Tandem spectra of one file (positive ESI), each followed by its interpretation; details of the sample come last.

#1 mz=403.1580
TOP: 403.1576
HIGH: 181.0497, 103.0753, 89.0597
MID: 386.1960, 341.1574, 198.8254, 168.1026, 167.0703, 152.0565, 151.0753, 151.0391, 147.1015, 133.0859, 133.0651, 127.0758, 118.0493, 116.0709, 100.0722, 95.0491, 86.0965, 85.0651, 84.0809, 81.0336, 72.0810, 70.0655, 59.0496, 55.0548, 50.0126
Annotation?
Small ions: 168.1026 C9H14NO2+, 147.1015 C7H15O3+, 133.0859 C6H13O3+, 127.0758 C7H11O2+, 116.0709 C5H10NO2+, 103.0753 C5H11O2+, 95.0491 C6H7O+, 89.0597 C4H9O2+, 86.0965 C5H12N+, 85.0651 C5H9O+, 84.0809 C5H10N+, 81.0336 C5H5O+, 72.0810 C4H10N+, 70.0655 C4H8N+, 59.0496 C3H7O+, 55.0548 C4H7+. Observed at 2.6 min.

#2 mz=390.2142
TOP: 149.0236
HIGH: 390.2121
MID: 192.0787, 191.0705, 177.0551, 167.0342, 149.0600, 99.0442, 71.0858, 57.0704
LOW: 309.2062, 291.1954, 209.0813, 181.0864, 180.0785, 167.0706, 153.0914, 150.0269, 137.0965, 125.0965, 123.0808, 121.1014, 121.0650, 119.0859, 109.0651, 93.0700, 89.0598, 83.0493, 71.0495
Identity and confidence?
Tentative composition C19H28N5O4+. Observed at 3.0 min.
Peaks: 57.0704 C4H9+ | 71.0858 C5H11+ | 99.0442 C5H7O2+ | 109.0651 C7H9O+ | 149.0236 C8H5O3+ | 149.0600 C9H9O2+ | 153.0914 C9H13O2+ | 167.0342 C8H7O4+ | 177.0551 C10H9O3+ | 191.0705 C11H11O3+ | 209.0813 C11H13O4+ | 390.2121 C19H28N5O4+ (precursor)

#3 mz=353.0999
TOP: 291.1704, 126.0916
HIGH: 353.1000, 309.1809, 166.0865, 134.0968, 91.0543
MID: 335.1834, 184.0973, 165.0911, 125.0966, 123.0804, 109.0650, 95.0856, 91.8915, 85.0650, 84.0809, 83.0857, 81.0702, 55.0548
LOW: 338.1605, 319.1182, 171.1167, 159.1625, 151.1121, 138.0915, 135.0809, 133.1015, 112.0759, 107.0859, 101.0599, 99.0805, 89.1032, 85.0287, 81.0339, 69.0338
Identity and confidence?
Composition C18H18NaO6+; not identified further. Another ion of the same compound would help confirm this. Some main peaks are unassigned, so the spectrum may be mixed. Observed at 3.0 min.

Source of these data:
Organism or sample type: Homo sapiens
MS platform: Q Exactive
Study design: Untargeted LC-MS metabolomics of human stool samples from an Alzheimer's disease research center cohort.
This injection: material: stool
Study: U19 Stanford ADRC Samples
